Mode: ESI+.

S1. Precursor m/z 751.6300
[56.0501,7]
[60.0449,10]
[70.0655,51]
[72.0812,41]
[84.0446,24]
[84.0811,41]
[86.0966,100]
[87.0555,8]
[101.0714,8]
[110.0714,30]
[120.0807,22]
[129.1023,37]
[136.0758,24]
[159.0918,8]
Fragments with one fitting formula: 159.0918 C10H11N2+, 120.0807 C8H10N+, 110.0714 C5H8N3+, 101.0714 C4H9N2O+, 87.0555 C3H7N2O+, 86.0966 C5H12N+, 84.0811 C5H10N+, 84.0446 C4H6NO+, 72.0812 C4H10N+, 70.0655 C4H8N+, 60.0449 C2H6NO+, 56.0501 C3H6N+. tR 4.5 min.

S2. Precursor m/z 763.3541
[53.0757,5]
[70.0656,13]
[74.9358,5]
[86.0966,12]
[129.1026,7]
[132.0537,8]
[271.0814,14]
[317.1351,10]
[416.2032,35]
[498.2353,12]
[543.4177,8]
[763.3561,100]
Ion C31H52N10NaO9S+, likely [M+Na]+ of C31H52N10O9S; structure open. Likely class: Carboxylic acids and derivatives. This ion alone may not settle the call. Confidence 0.75. tR 2.2 min.
Peak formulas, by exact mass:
- 763.3561 C31H52N10NaO9S+ (precursor)
- 132.0537 C5H7N3Na+
- 129.1026 C6H13N2O+
- 86.0966 C5H12N+
- 70.0656 C4H8N+

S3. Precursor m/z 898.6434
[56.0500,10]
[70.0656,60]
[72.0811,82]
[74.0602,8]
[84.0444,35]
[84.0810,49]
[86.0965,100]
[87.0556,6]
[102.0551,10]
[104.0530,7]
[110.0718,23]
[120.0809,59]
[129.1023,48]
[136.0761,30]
Fragments with one fitting formula: 136.0761 C8H10NO+, 120.0809 C8H10N+, 102.0551 C4H8NO2+, 87.0556 C3H7N2O+, 86.0965 C5H12N+, 84.0810 C5H10N+, 84.0444 C4H6NO+, 74.0602 C3H8NO+, 72.0811 C4H10N+, 70.0656 C4H8N+, 56.0500 C3H6N+. tR 5.3 min.

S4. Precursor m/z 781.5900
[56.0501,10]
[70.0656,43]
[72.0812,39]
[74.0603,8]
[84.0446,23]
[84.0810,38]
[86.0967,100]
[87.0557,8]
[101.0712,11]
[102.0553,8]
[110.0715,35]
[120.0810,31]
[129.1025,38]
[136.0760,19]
Fragments with one fitting formula: 136.0760 C8H10NO+, 129.1025 C6H13N2O+, 120.0810 C8H10N+, 110.0715 C5H8N3+, 102.0553 C4H8NO2+, 101.0712 C4H9N2O+, 87.0557 C3H7N2O+, 86.0967 C5H12N+, 84.0810 C5H10N+, 84.0446 C4H6NO+, 74.0603 C3H8NO+, 72.0812 C4H10N+, 70.0656 C4H8N+, 56.0501 C3H6N+. tR 4.1 min.

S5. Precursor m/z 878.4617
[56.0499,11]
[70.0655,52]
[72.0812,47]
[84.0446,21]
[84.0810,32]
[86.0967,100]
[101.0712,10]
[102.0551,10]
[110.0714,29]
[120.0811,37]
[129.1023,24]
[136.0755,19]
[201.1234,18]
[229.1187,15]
Fragments with one fitting formula: 120.0811 C8H10N+, 110.0714 C5H8N3+, 102.0551 C4H8NO2+, 101.0712 C4H9N2O+, 86.0967 C5H12N+, 84.0810 C5H10N+, 84.0446 C4H6NO+, 72.0812 C4H10N+, 70.0655 C4H8N+, 56.0499 C3H6N+. tR 5.2 min.

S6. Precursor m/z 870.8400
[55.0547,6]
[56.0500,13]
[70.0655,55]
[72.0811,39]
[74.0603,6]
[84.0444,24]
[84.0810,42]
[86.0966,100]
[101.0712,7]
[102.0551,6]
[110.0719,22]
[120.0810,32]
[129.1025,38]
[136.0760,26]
Fragments with one fitting formula: 136.0760 C8H10NO+, 129.1025 C6H13N2O+, 120.0810 C8H10N+, 102.0551 C4H8NO2+, 101.0712 C4H9N2O+, 86.0966 C5H12N+, 84.0810 C5H10N+, 84.0444 C4H6NO+, 74.0603 C3H8NO+, 72.0811 C4H10N+, 70.0655 C4H8N+, 56.0500 C3H6N+, 55.0547 C4H7+. tR 5.0 min.

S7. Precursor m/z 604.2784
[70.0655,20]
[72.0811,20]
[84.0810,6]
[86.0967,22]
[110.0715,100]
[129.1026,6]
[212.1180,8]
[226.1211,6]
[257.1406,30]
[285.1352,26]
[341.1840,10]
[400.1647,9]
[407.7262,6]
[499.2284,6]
Fragments with one fitting formula: 129.1026 C6H13N2O+, 110.0715 C5H8N3+, 86.0967 C5H12N+, 84.0810 C5H10N+, 72.0811 C4H10N+, 70.0655 C4H8N+. tR 0.6 min.

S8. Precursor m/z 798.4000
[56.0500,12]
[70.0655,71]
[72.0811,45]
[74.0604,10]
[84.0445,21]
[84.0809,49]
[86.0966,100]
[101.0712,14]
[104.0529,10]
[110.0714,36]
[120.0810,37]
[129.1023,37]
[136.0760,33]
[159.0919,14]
Fragments with one fitting formula: 159.0919 C10H11N2+, 136.0760 C8H10NO+, 120.0810 C8H10N+, 110.0714 C5H8N3+, 101.0712 C4H9N2O+, 86.0966 C5H12N+, 84.0809 C5H10N+, 84.0445 C4H6NO+, 74.0604 C3H8NO+, 72.0811 C4H10N+, 70.0655 C4H8N+, 56.0500 C3H6N+. tR 4.1 min.

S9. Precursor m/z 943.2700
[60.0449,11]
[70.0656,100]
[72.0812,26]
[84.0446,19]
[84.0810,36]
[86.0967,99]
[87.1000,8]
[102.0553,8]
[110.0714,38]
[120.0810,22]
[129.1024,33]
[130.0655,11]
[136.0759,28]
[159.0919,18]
Fragments with one fitting formula: 159.0919 C10H11N2+, 136.0759 C8H10NO+, 130.0655 C9H8N+, 129.1024 C6H13N2O+, 120.0810 C8H10N+, 110.0714 C5H8N3+, 102.0553 C4H8NO2+, 86.0967 C5H12N+, 84.0810 C5H10N+, 84.0446 C4H6NO+, 72.0812 C4H10N+, 70.0656 C4H8N+, 60.0449 C2H6NO+. tR 4.5 min.

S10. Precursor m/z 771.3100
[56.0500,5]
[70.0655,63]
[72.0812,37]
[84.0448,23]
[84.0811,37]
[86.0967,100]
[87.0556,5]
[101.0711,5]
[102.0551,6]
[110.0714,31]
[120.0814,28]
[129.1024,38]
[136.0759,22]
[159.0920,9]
Fragments with one fitting formula: 159.0920 C10H11N2+, 136.0759 C8H10NO+, 120.0814 C8H10N+, 110.0714 C5H8N3+, 102.0551 C4H8NO2+, 86.0967 C5H12N+, 84.0811 C5H10N+, 84.0448 C4H6NO+, 72.0812 C4H10N+, 70.0655 C4H8N+. tR 4.5 min.

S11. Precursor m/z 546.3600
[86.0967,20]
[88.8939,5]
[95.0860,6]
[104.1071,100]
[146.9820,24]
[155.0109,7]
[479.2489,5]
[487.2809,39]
Fragments with one fitting formula: 104.1071 C5H14NO+, 95.0860 C7H11+, 86.0967 C5H12N+. tR 8.4 min.

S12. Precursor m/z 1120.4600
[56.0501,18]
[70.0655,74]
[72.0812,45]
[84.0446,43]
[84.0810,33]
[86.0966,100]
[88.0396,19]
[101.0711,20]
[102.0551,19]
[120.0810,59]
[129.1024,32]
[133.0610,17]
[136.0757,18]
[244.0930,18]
Fragments with one fitting formula: 120.0810 C8H10N+, 102.0551 C4H8NO2+, 101.0711 C4H9N2O+, 88.0396 C3H6NO2+, 86.0966 C5H12N+, 84.0810 C5H10N+, 84.0446 C4H6NO+, 72.0812 C4H10N+, 70.0655 C4H8N+, 56.0501 C3H6N+. tR 4.9 min.

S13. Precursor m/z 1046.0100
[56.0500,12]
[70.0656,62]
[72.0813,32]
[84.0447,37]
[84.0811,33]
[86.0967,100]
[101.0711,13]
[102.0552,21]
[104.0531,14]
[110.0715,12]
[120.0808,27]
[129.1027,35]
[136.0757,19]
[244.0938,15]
Fragments with one fitting formula: 129.1027 C6H13N2O+, 120.0808 C8H10N+, 110.0715 C5H8N3+, 102.0552 C4H8NO2+, 101.0711 C4H9N2O+, 86.0967 C5H12N+, 84.0811 C5H10N+, 84.0447 C4H6NO+, 72.0813 C4H10N+, 70.0656 C4H8N+, 56.0500 C3H6N+. tR 4.7 min.

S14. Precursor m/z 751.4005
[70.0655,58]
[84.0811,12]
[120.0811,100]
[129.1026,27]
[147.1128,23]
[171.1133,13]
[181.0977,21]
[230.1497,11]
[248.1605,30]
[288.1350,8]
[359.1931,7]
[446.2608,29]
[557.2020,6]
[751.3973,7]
Tentative composition C34H55N8O11+. Confidence 0.59. tR 0.5 min.
Peak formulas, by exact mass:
- 751.3973 C34H55N8O11+ (precursor)
- 288.1350 C15H18N3O3+
- 248.1605 C10H22N3O4+
- 230.1497 C10H20N3O3+
- 181.0977 C9H13N2O2+
- 171.1133 C8H15N2O2+
- 147.1128 C6H15N2O2+
- 129.1026 C6H13N2O+
- 120.0811 C8H10N+
- 84.0811 C5H10N+
- 70.0655 C4H8N+

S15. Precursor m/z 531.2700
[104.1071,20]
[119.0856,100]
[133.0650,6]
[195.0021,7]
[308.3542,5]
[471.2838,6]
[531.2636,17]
Tentative composition C24H45NaO9P+. This ion alone may not settle the call. Confidence 0.80. tR 7.9 min.
Peak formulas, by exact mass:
- 133.0650 C9H9O+
- 119.0856 C9H11+

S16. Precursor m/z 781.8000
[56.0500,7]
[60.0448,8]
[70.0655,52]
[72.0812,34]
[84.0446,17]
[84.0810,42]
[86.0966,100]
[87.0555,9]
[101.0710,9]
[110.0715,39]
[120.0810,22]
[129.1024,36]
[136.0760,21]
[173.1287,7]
Fragments with one fitting formula: 136.0760 C8H10NO+, 120.0810 C8H10N+, 110.0715 C5H8N3+, 101.0710 C4H9N2O+, 87.0555 C3H7N2O+, 86.0966 C5H12N+, 84.0810 C5H10N+, 84.0446 C4H6NO+, 72.0812 C4H10N+, 70.0655 C4H8N+, 60.0448 C2H6NO+, 56.0500 C3H6N+. tR 4.2 min.

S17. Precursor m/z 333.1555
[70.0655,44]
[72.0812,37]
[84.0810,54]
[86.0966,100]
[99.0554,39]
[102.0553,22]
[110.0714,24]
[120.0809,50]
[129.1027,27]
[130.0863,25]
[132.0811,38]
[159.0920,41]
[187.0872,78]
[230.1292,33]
[M+H]+ of C16H20N4O4; probably CC(N)C(=O)NC(Cc1c[nH]c2ccccc12)C(=O)NCC(=O)O or a near isomer. Confidence 0.73. tR 0.7 min.
Candidates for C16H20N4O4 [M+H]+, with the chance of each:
- CC(N)C(=O)NC(Cc1c[nH]c2ccccc12)C(=O)NCC(=O)O: 0.73
- something else: 0.27
Peak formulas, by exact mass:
- 230.1292 C13H16N3O+
- 187.0872 C11H11N2O+
- 159.0920 C10H11N2+
- 132.0811 C9H10N+
- 130.0863 C6H12NO2+
- 129.1027 C6H13N2O+
- 120.0809 C8H10N+
- 110.0714 C5H8N3+
- 102.0553 C4H8NO2+
- 99.0554 C4H7N2O+
- 86.0966 C5H12N+
- 84.0810 C5H10N+
- 72.0812 C4H10N+
- 70.0655 C4H8N+

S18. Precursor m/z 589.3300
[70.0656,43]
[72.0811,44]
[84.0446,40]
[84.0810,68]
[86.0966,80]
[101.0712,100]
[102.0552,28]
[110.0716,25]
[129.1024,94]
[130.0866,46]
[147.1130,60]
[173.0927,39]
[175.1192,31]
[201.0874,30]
Tentative composition C24H45N8O9+. This ion alone may not settle the call. Confidence 0.65. tR 0.3 min.
Peak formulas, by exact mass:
- 201.0874 C8H13N2O4+
- 175.1192 C6H15N4O2+
- 173.0927 C7H13N2O3+
- 147.1130 C6H15N2O2+
- 130.0866 C6H12NO2+
- 129.1024 C6H13N2O+
- 110.0716 C5H8N3+
- 102.0552 C4H8NO2+
- 101.0712 C4H9N2O+
- 86.0966 C5H12N+
- 84.0810 C5H10N+
- 84.0446 C4H6NO+
- 72.0811 C4H10N+
- 70.0656 C4H8N+

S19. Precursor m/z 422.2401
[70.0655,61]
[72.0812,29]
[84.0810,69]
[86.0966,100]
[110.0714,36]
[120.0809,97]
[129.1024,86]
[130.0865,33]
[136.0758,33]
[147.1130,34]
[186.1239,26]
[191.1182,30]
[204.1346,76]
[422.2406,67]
Ion C20H32N5O5+, likely [M+H]+ of C20H31N5O5; structure open. Confidence 0.76. tR 2.7 min.
Peak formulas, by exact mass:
- 422.2406 C20H32N5O5+ (precursor)
- 204.1346 C8H18N3O3+
- 191.1182 C11H15N2O+
- 186.1239 C8H16N3O2+
- 147.1130 C6H15N2O2+
- 136.0758 C8H10NO+
- 130.0865 C6H12NO2+
- 129.1024 C6H13N2O+
- 120.0809 C8H10N+
- 110.0714 C5H8N3+
- 86.0966 C5H12N+
- 84.0810 C5H10N+
- 72.0812 C4H10N+
- 70.0655 C4H8N+

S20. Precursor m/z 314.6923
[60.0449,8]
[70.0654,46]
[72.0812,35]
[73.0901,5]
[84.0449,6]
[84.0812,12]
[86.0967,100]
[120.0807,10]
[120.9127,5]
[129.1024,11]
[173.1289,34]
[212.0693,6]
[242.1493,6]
Fragments with one fitting formula: 86.0967 C5H12N+, 84.0812 C5H10N+, 84.0449 C4H6NO+, 72.0812 C4H10N+, 70.0654 C4H8N+, 60.0449 C2H6NO+. tR 1.3 min.

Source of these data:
Source: Mus musculus
Acquired on: Q Exactive
Run details: extract: methanol-water (1:1); material: caecum; method: reverse phase C18, positive ESI, Q Exactive
Data set: ABX 3D Mouse Plates 1-16
Keywords: 3DMouse
